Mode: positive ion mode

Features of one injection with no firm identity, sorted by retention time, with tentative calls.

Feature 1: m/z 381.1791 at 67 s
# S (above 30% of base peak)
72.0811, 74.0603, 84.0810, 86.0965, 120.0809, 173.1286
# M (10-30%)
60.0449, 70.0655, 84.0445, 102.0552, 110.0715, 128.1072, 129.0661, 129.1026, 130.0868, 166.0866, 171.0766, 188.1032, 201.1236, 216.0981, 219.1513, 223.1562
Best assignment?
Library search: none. Formula candidates: C14H29N4O6S+ (95% of fragment height). Fragments with one fitting formula: 171.0766 C7H11N2O3+, 130.0868 C6H12NO2+, 129.1026 C6H13N2O+, 129.0661 C5H9N2O2+, 128.1072 C7H14NO+, 120.0809 C8H10N+, 102.0552 C4H8NO2+, 86.0965 C5H12N+, 84.0810 C5H10N+, 84.0445 C4H6NO+, 74.0603 C3H8NO+, 72.0811 C4H10N+, 70.0655 C4H8N+, 60.0449 C2H6NO+. Commonly read as 120.0809 (phenylalanine immonium), 86.0965 (leucine or isoleucine immonium), 84.0810 (lysine or pipecolate immonium), though other structures fit.

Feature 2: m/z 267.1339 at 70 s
# S (above 30% of base peak)
72.0811 [C4H10N+], 74.0604 [C3H8NO+], 84.0809 [C5H10N+], 86.0967 [C5H12N+], 113.9638, 120.0809 [C8H10N+], 131.9742, 166.0863 [C9H12NO2+], 250.1437
# M (10-30%)
56.0500 [C3H6N+], 70.0656 [C4H8N+], 84.0447 [C4H6NO+], 110.0713, 129.1022 [C6H13N2O+], 130.0868 [C6H12NO2+], 136.0759 [C8H10NO+], 137.0598 [C8H9O2+], 175.1195, 179.0703 [C10H11O3+ (loss of C3H8N2O)], 196.0970 [C10H14NO3+ (loss of C3H5NO)]
# W (below 10%)
87.1000, 267.1374
What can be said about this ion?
Composition C13H19N2O4+; not identified further. Class: Carboxylic acids and derivatives.

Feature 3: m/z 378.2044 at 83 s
# S (above 30% of base peak)
70.0655 [C4H8N+], 72.0811 [C4H10N+], 86.0966 [C5H12N+], 116.0706 [C5H10NO2+], 136.0758 [C8H10NO+], 169.1336 [C9H17N2O+]
# M (10-30%)
84.0810 [C5H10N+], 110.0715 [C5H8N3+], 120.0807 [C8H10N+], 197.1289 [C10H17N2O2+], 235.1442 [C13H19N2O2+]
# W (below 10%)
74.0603 [C3H8NO+], 84.0446 [C4H6NO+], 102.0553 [C4H8NO2+], 104.0531, 129.1024 [C6H13N2O+], 130.0865 [C6H12NO2+], 147.1129 [C6H15N2O2+], 156.0778 [C6H10N3O2+], 188.0707 [C11H10NO2+]
Identity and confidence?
Tentatively Val-Tyr-Pro, CC(C)C(N)C(=O)NC(Cc1ccc(O)cc1)C(=O)N1CCCC1C(=O)O or a related isomer (C19H27N3O5, [M+H]+). Class: Carboxylic acids and derivatives.
Structure candidates for C19H27N3O5 [M+H]+, most likely first: Val-Tyr-Pro, CC(C)C(N)C(=O)NC(Cc1ccc(O)cc1)C(=O)N1CCCC1C(=O)O, p=0.25; Tyr-Val-Pro, CC(C)C(NC(=O)C(N)Cc1ccc(O)cc1)C(=O)N1CCCC1C(=O)O, p=0.21; other, p=0.54

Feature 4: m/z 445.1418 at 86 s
# S (above 30% of base peak)
70.0655 [C4H8N+], 72.0810 [C4H10N+], 84.0810 [C5H10N+], 86.0965 [C5H12N+], 347.1652 [C15H27N2O5S+ (loss of H3PO4)]
# M (10-30%)
84.0444 [C4H6NO+], 101.0710 [C4H9N2O+], 116.0707 [C5H10NO2+], 129.1022 [C6H13N2O+], 130.0862 [C6H12NO2+], 187.0711, 199.1812 [C11H23N2O+], 261.1263
# W (below 10%)
102.0550 [C4H8NO2+], 110.0712, 143.1172 [C7H15N2O+], 148.0607 [C5H10NO4+], 157.1332 [C8H17N2O+], 159.0599, 159.0765 [C6H11N2O3+], 185.1290 [C9H17N2O2+], 192.7764
Which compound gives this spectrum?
Ion formula probably C15H30N2O9PS+.

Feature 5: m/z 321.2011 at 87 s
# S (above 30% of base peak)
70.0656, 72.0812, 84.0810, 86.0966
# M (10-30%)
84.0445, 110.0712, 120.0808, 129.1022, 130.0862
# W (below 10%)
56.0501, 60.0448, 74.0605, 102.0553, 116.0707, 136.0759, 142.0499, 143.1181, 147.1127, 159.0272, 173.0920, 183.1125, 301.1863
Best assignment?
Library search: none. Formula candidates: C14H29N2O6+ (85% of fragment height). Fragments with one fitting formula: 173.0920 C7H13N2O3+, 147.1127 C6H15N2O2+, 143.1181 C7H15N2O+, 136.0759 C8H10NO+, 120.0808 C8H10N+, 116.0707 C5H10NO2+, 110.0712 C5H8N3+, 102.0553 C4H8NO2+, 86.0966 C5H12N+, 84.0810 C5H10N+, 84.0445 C4H6NO+, 72.0812 C4H10N+, 70.0656 C4H8N+, 60.0448 C2H6NO+. Commonly read as 120.0808 (phenylalanine immonium), 110.0712 (histidine immonium), 86.0966 (leucine or isoleucine immonium), though other structures fit.

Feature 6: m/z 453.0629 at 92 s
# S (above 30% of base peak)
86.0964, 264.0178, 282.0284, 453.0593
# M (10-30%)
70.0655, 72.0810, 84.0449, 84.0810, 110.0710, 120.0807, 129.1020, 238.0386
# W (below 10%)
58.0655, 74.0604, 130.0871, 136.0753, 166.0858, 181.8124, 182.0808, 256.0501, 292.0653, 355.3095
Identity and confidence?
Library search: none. Formula candidates: C15H21N2O10S2+ (91% of fragment height). Fragments with one fitting formula: 130.0871 C6H12NO2+, 120.0807 C8H10N+, 110.0710 C5H8N3+, 86.0964 C5H12N+, 84.0810 C5H10N+, 84.0449 C4H6NO+, 74.0604 C3H8NO+, 72.0810 C4H10N+, 70.0655 C4H8N+. Commonly read as 120.0807 (phenylalanine immonium), 86.0964 (leucine or isoleucine immonium), 84.0810 (lysine or pipecolate immonium), though other structures fit.

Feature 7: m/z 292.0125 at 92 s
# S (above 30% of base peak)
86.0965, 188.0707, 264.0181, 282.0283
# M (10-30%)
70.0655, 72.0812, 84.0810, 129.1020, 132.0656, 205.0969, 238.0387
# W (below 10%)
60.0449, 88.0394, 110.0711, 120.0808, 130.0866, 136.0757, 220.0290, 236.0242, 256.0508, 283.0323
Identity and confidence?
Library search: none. No formula scored well. Neutral losses: CO to 264.0181. Fragments with one fitting formula: 88.0394 C3H6NO2+, 86.0965 C5H12N+, 84.0810 C5H10N+, 72.0812 C4H10N+, 70.0655 C4H8N+, 60.0449 C2H6NO+. Commonly read as 86.0965 (leucine or isoleucine immonium), 84.0810 (lysine or pipecolate immonium), 70.0655 (proline immonium), though other structures fit.

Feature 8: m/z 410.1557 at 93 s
# S (above 30% of base peak)
70.0654 [C4H8N+], 72.0810 [C4H10N+], 84.0446 [C4H6NO+], 84.0809 [C5H10N+], 86.0965 [C5H12N+], 102.0549 [C4H8NO2+], 120.0809 [C8H10N+], 129.1022 [C6H13N2O+], 136.0757 [C8H10NO+], 166.0864 [C9H12NO2+], 181.0611 [C8H9N2O3+], 217.0817 [C8H13N2O5+], 245.0768 [C9H13N2O6+]
# M (10-30%)
60.0448 [C2H6NO+], 88.0392 [C3H6NO2+], 105.0661 [C3H9N2O2+], 130.0863 [C6H12NO2+], 147.1133 [C6H15N2O2+], 182.0815 [C9H12NO3+], 199.0712 [C8H11N2O4+], 201.1234 [C9H17N2O3+], 204.0432
Identity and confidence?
Tentatively Glu-Asp-Phe, NC(CCC(=O)O)C(=O)NC(CC(=O)O)C(=O)NC(Cc1ccccc1)C(=O)O or a related isomer (C18H23N3O8, [M+H]+).
Structure candidates for C18H23N3O8 [M+H]+, most likely first: Glu-Asp-Phe, NC(CCC(=O)O)C(=O)NC(CC(=O)O)C(=O)NC(Cc1ccccc1)C(=O)O, p=0.63; other, p=0.37
